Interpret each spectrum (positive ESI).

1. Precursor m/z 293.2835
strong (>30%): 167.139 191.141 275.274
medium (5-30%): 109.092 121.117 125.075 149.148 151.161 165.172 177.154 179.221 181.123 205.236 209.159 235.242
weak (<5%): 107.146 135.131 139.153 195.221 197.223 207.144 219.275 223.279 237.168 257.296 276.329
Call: Ion formula probably C20H37O+. (p = 0.83). Elutes at 25.4 min.
Peak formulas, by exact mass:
275.274 C20H35+ (loss of H2O)
235.242 C17H31+ (loss of C3H6O)

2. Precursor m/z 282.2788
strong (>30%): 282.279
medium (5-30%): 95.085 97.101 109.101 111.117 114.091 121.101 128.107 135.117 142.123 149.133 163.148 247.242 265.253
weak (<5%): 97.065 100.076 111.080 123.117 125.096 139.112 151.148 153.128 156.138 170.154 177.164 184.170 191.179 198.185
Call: A weak lead: FA 18:1 amide, C18H35NO, [M+H]+. (p = 0.53). Elutes at 26.2 min.
Peak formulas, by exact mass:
282.279 precursor
265.253 C18H33O+ (loss of NH3)
247.242 C18H31+ (loss of H2O + NH3)
198.185 C12H24NO+ (loss of C6H12)
184.170 C11H22NO+ (loss of C7H14)
170.154 C10H20NO+
156.138 C9H18NO+
153.128 C10H17O+
151.148 C11H19+
149.133 C11H17+
142.123 C8H16NO+
139.112 C9H15O+
135.117 C10H15+
128.107 C7H14NO+
125.096 C8H13O+
123.117 C9H15+
121.101 C9H13+
114.091 C6H12NO+
111.117 C8H15+
111.080 C7H11O+
109.101 C8H13+
100.076 C5H10NO+
97.101 C7H13+
97.065 C6H9O+
95.085 C7H11+

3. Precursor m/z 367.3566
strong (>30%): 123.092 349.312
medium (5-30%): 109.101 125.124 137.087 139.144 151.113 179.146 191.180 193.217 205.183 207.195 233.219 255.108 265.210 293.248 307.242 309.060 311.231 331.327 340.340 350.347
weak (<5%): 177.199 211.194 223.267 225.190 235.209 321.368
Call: Ion formula probably C24H47O2+. Much of the strong signal is not assigned to this ion. Elutes at 26.0 min.

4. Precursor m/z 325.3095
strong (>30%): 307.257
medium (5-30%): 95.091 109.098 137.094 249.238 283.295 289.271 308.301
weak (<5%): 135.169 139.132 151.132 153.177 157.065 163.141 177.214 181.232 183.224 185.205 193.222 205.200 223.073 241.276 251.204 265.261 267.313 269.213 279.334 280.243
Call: Composition C21H41O2+; not identified further. A better scan would help confirm this. Much of the strong signal is not assigned to this ion. Elutes at 25.2 min.

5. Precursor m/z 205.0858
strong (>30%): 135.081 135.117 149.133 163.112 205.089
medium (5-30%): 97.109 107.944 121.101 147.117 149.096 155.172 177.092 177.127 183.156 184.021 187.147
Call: Composition C12H13O3+; not identified further. A better scan would help confirm this. Elutes at 25.7 min.

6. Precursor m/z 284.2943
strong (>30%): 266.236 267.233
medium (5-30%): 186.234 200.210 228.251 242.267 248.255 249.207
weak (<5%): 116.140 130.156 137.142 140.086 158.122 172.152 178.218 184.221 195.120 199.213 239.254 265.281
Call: Ion formula probably C18H38NO+. Much of the strong signal is not assigned to this ion. Elutes at 25.6 min.

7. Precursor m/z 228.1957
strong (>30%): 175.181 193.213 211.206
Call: Composition C13H26NO2+; not identified further. A better scan would help confirm this. Much of the strong signal is not assigned to this ion. Elutes at 26.0 min.

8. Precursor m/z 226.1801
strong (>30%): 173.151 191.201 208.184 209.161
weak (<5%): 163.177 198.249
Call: Composition C13H24NO2+; not identified further. A better scan would help confirm this. Much of the strong signal is not assigned to this ion. Elutes at 25.4 min.

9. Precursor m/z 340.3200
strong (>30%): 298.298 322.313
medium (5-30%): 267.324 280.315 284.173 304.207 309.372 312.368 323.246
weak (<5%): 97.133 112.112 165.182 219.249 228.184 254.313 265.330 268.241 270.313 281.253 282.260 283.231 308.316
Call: Ion formula probably C21H42NO2+. Elutes at 26.1 min.

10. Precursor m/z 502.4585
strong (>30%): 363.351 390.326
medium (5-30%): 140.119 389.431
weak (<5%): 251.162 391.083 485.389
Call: Tentative formulas, best first: C33H60NO2+ 0.10. Elutes at 25.6 min.

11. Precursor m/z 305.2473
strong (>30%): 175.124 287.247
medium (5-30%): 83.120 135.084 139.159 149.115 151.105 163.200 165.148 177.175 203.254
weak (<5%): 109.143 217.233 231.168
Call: Composition C20H33O2+; not identified further. A better scan would help confirm this. Much of the strong signal is not assigned to this ion. Elutes at 26.2 min.

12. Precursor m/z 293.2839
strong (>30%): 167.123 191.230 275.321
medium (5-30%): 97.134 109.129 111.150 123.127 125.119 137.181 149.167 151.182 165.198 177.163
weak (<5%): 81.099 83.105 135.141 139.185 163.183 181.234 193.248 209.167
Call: Composition C20H37O+; not identified further. A better scan would help confirm this. Much of the strong signal is not assigned to this ion. Elutes at 26.4 min.

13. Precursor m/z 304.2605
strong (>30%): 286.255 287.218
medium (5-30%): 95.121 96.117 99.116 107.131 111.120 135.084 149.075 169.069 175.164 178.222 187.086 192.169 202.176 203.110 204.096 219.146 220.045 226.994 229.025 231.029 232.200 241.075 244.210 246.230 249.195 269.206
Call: Composition C18H35NNaO+; not identified further. Another ion of the same compound would help confirm this. Much of the strong signal is not assigned to this ion. Elutes at 25.2 min.

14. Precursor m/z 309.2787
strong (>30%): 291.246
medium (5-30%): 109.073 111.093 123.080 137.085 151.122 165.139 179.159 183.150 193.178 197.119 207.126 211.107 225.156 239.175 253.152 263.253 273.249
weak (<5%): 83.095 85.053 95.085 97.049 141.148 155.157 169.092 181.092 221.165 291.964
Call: Ion formula probably C20H37O2+. A better scan would help confirm this. Much of the strong signal is not assigned to this ion. Elutes at 26.1 min.

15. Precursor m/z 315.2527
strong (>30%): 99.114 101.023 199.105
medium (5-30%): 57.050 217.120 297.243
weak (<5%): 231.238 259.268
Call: Ion formula probably C18H35O4+. Much of the strong signal is not assigned to this ion. Elutes at 26.0 min.

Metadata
Organism or sample type: Homo sapiens
Instrument: LTQ Orbitrap Velos
Study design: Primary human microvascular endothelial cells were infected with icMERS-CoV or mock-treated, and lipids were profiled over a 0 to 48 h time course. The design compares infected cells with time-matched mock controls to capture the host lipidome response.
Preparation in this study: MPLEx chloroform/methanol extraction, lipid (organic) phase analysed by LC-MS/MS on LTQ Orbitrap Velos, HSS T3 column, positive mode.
Treatment: mock infection
Material: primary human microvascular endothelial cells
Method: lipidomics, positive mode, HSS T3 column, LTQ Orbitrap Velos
Time: 48 h
Extract: MPLEx chloroform phase (lipids)
Dataset: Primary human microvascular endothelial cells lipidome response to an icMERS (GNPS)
